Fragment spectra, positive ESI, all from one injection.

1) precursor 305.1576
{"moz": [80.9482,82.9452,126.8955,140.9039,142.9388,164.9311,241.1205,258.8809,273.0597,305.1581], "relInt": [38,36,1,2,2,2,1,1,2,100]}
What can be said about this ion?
Ion formula C12H26NaO7+; adduct and structure open. This ion alone may not settle the call. Eluted at 0.6 min.

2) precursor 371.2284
{"moz": [87.0442,89.0599,109.1411,121.1017,133.0862,177.1121,203.1071,221.0318,283.1755,371.2291], "relInt": [7,100,2,2,63,15,2,2,3,6], "annotation": ["C4H7O2+","C4H9O2+","","","C6H13O3+","C8H17O4+ loss of C8H18O5","","","","C16H35O9+ (precursor)"]}
Annotation?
Tentatively Octaethylene glycol, OCCOCCOCCOCCOCCOCCOCCOCCO (C16H34O9, [M+H]+). Likely class: Organooxygen compounds. Estimated probability 0.69. Eluted at 0.5 min.
Chance of each structure for C16H34O9 [M+H]+: Octaethylene glycol, OCCOCCOCCOCCOCCOCCOCCOCCO 0.69; not listed 0.31

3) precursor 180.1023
{"moz": [80.9482,114.0544,120.0812,121.0888,134.0964,138.0538,147.0749,148.0759,162.0915,180.1022], "relInt": [2,12,2,6,1,9,13,5,6,100], "annotation": ["","C5H8NO2+ loss of C5H6","C8H10N+ loss of C2H4O2","C8H11N+•","C9H12N+ loss of CH2O2","","","","C10H12NO+ loss of H2O","C10H14NO2+ (precursor)"]}
What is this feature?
Likely formula C10H13NO2 ([M+H]+, ion C10H14NO2+). Estimated probability 0.73. Eluted at 0.7 min.

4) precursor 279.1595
{"moz": [149.0237,159.1169,173.0964,187.1120,219.1021,233.1171,233.1543,243.1393,261.1118,261.1499], "relInt": [100,5,6,7,5,7,6,5,8,6], "annotation": ["C8H5O3+ loss of C8H18O","C12H15+ loss of C4H8O4","C12H13O+ loss of C4H10O3","C13H15O+ loss of C3H8O3","C13H15O3+ loss of C3H8O","C14H17O3+ loss of C2H6O","C15H21O2+ loss of CH2O2","C16H19O2+ loss of 2 H2O","","C16H21O3+ loss of H2O"]}
Best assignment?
Likely formula C16H22O4 ([M+H]+, ion C16H23O4+). Likely class: Benzene and substituted derivatives. Estimated probability 1.00. Eluted at 0.1 min.
Chance of each structure for C16H22O4 [M+H]+: Dibutyl phthalate, CCCCOC(=O)c1ccccc1C(=O)OCCCC 0.30; Diisobutyl phthalate, CC(C)COC(=O)c1ccccc1C(=O)OCC(C)C 0.08; di-sec-butyl phthalate, CCC(C)OC(=O)c1ccccc1C(=O)OC(C)CC 0.05; Di-tert-butyl phthalate, CC(C)(C)OC(=O)c1ccccc1C(=O)OC(C)(C)C 0.04; Octyl hydrogen phthalate, CCCCCCCCOC(=O)c1ccccc1C(=O)O 0.03; not listed 0.50

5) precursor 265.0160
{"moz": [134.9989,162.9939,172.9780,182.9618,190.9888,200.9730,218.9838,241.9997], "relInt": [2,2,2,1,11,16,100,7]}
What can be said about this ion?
Likely metal adduct ion. Estimated probability 0.66. Eluted at 0.6 min.

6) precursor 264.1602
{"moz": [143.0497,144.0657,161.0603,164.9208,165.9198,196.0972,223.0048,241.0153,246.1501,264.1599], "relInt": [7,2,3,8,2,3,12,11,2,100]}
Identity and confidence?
Tentative composition C15H22NO3+. This scan alone may not settle the call. Eluted at 0.8 min.

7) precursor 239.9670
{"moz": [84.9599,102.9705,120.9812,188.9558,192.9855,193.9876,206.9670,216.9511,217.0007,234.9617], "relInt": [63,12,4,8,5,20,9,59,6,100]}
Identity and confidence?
Likely inorganic or metal-containing ion. Estimated probability 0.80. Eluted at 0.6 min.

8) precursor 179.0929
{"moz": [95.0605,105.0701,107.0857,119.0856,133.0650,133.1015,137.0603,137.0825,161.0599,161.0966], "relInt": [28,17,10,16,14,30,10,100,11,13], "annotation": ["C5H7N2+ loss of C3H4N2O","","","","","","","C6H9N4+ loss of C2H2O","",""]}
What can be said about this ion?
Tentative composition C8H11N4O+. Estimated probability 0.82. Eluted at 0.1 min.
Chance of each structure for C8H10N4O [M+H]+: 1-(2-amino-5,7-dihydropyrrolo[3,4-d]pyrimidin-6-yl)ethanone, CC(=O)N1Cc2cnc(N)nc2C1 0.10; not listed 0.90

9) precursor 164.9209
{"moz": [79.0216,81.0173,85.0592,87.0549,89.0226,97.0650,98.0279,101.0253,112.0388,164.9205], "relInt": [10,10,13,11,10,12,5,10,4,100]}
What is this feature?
No formula scored well. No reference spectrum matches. Eluted at 0.7 min.

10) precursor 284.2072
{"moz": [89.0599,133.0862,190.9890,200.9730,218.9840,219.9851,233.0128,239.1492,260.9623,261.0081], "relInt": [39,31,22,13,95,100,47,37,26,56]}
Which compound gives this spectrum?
Ion formula C12H30NO6+; adduct and structure open. This scan alone may not settle the call. Much of the strong signal is not assigned to this ion. Eluted at 0.6 min.

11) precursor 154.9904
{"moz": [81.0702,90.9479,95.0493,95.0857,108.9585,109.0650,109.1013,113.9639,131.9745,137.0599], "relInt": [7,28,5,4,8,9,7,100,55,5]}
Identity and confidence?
Likely iron adduct ion: FeC4H7N2O+. Estimated probability 0.92. Eluted at 0.5 min.

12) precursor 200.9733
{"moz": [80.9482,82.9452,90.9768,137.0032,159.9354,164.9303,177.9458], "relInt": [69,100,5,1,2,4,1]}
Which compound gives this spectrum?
Likely inorganic or metal-containing ion. Estimated probability 0.80. Eluted at 0.6 min.

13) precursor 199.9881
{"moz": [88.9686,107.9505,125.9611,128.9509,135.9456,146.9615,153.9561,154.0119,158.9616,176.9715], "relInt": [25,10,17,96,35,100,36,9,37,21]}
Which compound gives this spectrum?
Likely inorganic or metal-containing ion. Estimated probability 0.80. Eluted at 0.5 min.

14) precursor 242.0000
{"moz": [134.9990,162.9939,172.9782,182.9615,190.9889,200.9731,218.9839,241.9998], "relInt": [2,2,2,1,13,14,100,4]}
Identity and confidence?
Likely inorganic or metal-containing ion. Estimated probability 0.80. Eluted at 0.6 min.

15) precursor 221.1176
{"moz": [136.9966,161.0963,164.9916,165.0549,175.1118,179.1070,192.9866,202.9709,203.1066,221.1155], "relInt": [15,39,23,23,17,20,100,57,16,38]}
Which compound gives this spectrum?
Tentative composition C13H17O3+. Eluted at 0.6 min.

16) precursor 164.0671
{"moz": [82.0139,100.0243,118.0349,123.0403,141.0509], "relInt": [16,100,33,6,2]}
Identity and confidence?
Likely magnesium adduct ion: MgC6H10N3O+. Estimated probability 0.56. Eluted at 0.6 min.

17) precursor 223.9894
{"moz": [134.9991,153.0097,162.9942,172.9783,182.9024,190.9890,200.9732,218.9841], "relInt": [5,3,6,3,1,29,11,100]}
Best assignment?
Likely metal adduct ion. Estimated probability 0.58. Eluted at 0.6 min.

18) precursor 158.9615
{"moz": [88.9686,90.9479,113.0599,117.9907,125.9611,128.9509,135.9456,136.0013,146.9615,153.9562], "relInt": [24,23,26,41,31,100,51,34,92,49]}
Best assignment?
Likely inorganic or metal-containing ion. Estimated probability 0.80. Eluted at 0.5 min.

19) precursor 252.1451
{"moz": [83.0495,86.0966,104.1072,107.0410,111.0443,124.0760,132.1022,192.1384,234.1124,252.1432], "relInt": [2,3,100,3,6,13,17,4,6,49], "annotation": ["","","C5H14NO+ loss of C5H8O5","","C6H7O2+ loss of C4H15NO4","C7H10NO+ loss of C3H12O5","C6H14NO2+ loss of C4H8O4","","","C10H22NO6+ (precursor)"]}
What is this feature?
Likely formula C10H22NO6 ([M]+, ion C10H22NO6+). Estimated probability 0.77. Eluted at 0.7 min.
Chance of each structure for C10H22NO6 [M]+: C[N+](C)(C)CCOC(=O)C(O)C(O)C(O)CO (in silico) 0.20; not listed 0.80

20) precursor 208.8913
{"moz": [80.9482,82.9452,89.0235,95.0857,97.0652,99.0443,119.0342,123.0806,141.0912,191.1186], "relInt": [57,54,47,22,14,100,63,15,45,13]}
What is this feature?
Likely inorganic or metal-containing ion. This scan alone may not settle the call. Estimated probability 0.78. Eluted at 0.6 min.

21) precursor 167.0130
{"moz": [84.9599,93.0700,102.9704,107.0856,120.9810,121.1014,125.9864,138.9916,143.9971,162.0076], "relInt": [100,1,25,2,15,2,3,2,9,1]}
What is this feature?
Likely inorganic or metal-containing ion. Estimated probability 0.80. Eluted at 0.5 min.

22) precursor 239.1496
{"moz": [89.0599,133.0862,145.0470,163.0575,171.0447,173.0415,189.0546,191.0519,221.1155,239.1497], "relInt": [100,42,17,9,16,66,5,16,6,11], "annotation": ["C4H9O2+ loss of C6H14O4","C6H13O3+ loss of C4H10O3","","","","","","","","C10H23O6+ (precursor)"]}
Annotation?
Likely formula C10H22O6 ([M+H]+, ion C10H23O6+). Estimated probability 0.80. Eluted at 0.8 min.
Chance of each structure for C10H22O6 [M+H]+: pentaethylene glycol, OCCOCCOCCOCCOCCO 0.31; not listed 0.69

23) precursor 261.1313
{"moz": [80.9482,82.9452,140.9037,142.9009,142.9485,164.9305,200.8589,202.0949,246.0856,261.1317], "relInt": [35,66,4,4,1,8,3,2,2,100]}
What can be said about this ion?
Likely inorganic or metal-containing ion. Estimated probability 0.80. Eluted at 0.6 min.

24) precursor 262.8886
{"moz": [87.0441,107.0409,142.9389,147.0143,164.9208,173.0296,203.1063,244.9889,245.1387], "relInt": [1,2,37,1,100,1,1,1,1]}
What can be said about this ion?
Likely inorganic or metal-containing ion. Estimated probability 0.80. Eluted at 0.8 min.

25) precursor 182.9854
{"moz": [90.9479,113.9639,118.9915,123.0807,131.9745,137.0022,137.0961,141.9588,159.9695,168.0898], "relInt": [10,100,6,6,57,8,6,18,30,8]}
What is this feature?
Likely iron adduct ion: FeC5H7N2O2+. This scan alone may not settle the call. Estimated probability 0.92. Eluted at 0.5 min.

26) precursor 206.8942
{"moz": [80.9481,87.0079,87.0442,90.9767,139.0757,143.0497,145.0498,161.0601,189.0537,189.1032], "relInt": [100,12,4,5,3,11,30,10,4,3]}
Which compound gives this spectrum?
Likely salt cluster ion: CHO2Cl2Na4+. Estimated probability 0.94. Eluted at 0.6 min.

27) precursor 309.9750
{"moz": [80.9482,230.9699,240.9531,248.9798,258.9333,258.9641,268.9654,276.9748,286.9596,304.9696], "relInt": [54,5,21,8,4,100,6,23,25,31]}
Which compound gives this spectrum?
Likely inorganic or metal-containing ion. Estimated probability 0.80. Eluted at 0.6 min.

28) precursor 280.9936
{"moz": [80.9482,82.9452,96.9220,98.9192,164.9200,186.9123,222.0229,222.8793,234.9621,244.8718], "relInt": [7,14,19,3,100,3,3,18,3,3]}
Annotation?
Likely inorganic or metal-containing ion. Estimated probability 0.80. Eluted at 0.6 min.

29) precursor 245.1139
{"moz": [137.0711,150.0789,184.0847,186.1001,197.0923,199.1079,209.0924,227.1031,230.0901,245.1136], "relInt": [2,1,1,23,1,2,5,1,15,100], "annotation": ["C7H9N2O+ loss of C3H8O4","","","","C9H13N2O3+ loss of CH4O2","C9H15N2O3+ loss of CH2O2","C10H13N2O3+ loss of 2 H2O","C10H15N2O4+ loss of H2O","C9H14N2O5+•","C10H17N2O5+ (precursor)"]}
Identity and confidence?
Likely Palythine, COC1=C(NCC(=O)O)CC(O)(CO)CC1=N (C10H16N2O5, [M+H]+). Likely class: Carboxylic acids and derivatives. Estimated probability 0.79. Eluted at 0.8 min.
Chance of each structure for C10H16N2O5 [M+H]+: Palythine, COC1=C(NCC(=O)O)CC(O)(CO)CC1=N 0.79; not listed 0.21

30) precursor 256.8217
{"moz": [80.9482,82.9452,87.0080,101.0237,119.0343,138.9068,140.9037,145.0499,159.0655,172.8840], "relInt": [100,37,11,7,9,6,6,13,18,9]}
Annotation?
Likely inorganic or metal-containing ion. This scan alone may not settle the call. Estimated probability 0.78. Eluted at 0.7 min.

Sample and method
Source given for the study: environmental samples
Acquired on: Q Exactive
Sample: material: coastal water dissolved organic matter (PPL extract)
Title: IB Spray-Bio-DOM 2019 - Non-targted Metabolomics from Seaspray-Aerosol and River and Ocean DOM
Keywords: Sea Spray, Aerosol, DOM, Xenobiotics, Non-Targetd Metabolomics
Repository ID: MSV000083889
